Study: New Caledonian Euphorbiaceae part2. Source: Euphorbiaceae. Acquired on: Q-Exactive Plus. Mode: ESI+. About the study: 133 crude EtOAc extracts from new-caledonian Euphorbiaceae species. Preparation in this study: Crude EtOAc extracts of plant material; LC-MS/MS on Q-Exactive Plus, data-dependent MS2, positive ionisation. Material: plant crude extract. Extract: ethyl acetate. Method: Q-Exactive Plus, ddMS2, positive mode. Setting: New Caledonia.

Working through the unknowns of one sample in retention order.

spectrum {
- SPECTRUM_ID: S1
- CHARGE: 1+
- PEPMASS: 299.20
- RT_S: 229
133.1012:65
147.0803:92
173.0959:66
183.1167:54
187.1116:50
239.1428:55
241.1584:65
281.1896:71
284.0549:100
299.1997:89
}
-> Fragments with one fitting formula: 147.0803 C10H11O+, 133.1012 C10H13+.

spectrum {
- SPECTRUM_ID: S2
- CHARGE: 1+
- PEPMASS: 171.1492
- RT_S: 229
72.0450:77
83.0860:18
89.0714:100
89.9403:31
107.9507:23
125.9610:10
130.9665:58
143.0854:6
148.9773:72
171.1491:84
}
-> Fragments with one fitting formula: 89.0714 C3H9N2O+, 83.0860 C6H11+, 72.0450 C3H6NO+.

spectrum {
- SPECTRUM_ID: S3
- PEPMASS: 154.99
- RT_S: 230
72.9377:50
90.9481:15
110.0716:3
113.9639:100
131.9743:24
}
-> Reads as inorganic or metal-containing ion. (p = 0.80)

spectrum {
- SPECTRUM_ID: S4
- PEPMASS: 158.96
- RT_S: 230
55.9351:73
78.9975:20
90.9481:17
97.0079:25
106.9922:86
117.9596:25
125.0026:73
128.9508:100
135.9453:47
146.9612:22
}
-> Reads as inorganic or metal-containing ion. (p = 0.80)

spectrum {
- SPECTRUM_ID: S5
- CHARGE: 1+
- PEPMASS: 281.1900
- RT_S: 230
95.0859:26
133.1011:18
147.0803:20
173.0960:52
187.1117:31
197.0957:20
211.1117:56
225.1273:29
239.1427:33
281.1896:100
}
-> Fragments with one fitting formula: 173.0960 C12H13O+, 147.0803 C10H11O+, 133.1011 C10H13+, 95.0859 C7H11+.

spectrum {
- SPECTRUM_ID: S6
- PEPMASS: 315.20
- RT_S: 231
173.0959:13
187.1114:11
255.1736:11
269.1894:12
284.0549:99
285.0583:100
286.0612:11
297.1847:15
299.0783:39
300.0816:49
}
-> No annotation.

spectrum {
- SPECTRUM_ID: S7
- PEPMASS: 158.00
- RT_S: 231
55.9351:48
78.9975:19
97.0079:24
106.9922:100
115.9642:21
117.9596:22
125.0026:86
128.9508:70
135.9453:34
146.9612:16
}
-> Reads as inorganic or metal-containing ion. (p = 0.80)

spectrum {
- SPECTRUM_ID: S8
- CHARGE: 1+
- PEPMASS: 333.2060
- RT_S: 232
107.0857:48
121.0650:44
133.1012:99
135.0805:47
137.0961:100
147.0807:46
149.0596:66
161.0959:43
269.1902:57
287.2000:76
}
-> Fragments with one fitting formula: 161.0959 C11H13O+, 137.0961 C9H13O+, 135.0805 C9H11O+, 133.1012 C10H13+, 121.0650 C8H9O+, 107.0857 C8H11+.

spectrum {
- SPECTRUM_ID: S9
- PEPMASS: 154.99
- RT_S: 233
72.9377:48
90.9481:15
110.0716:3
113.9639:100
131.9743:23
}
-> Reads as inorganic or metal-containing ion. (p = 0.80)

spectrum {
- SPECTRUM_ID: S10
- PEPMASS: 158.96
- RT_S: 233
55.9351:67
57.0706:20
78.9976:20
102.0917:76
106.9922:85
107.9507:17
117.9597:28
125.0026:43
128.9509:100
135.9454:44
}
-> Reads as inorganic or metal-containing ion. (p = 0.80)

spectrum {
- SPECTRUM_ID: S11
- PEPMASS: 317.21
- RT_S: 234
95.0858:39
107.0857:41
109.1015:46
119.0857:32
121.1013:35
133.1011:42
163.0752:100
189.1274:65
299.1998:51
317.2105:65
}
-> Fragments with one fitting formula: 133.1011 C10H13+, 119.0857 C9H11+, 109.1015 C8H13+, 107.0857 C8H11+, 95.0858 C7H11+.

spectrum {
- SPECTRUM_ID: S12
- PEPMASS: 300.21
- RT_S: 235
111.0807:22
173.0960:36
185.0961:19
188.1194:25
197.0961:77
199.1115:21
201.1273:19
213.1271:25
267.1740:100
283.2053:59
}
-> Reads as calcium adduct ion (CaC14H32N2O2+). (p = 0.53)

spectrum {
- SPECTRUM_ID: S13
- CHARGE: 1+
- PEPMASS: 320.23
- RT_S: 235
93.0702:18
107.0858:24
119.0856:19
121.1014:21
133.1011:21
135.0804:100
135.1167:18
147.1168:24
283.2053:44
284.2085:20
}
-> The ion is C20H31O3+. The selected precursor is its M+1 isotope peak. (p = 0.96)

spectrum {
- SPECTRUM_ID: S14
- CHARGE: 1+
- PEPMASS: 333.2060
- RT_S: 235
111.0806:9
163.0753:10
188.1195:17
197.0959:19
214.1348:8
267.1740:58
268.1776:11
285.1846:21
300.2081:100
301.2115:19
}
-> Fragments with one fitting formula: 111.0806 C7H11O+.

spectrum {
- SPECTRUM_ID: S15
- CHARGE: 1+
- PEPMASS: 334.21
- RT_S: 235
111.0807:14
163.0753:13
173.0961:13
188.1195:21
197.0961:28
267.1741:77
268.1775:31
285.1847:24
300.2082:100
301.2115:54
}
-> Ion formula probably C20H29O4+. The selected precursor is its M+1 isotope peak.
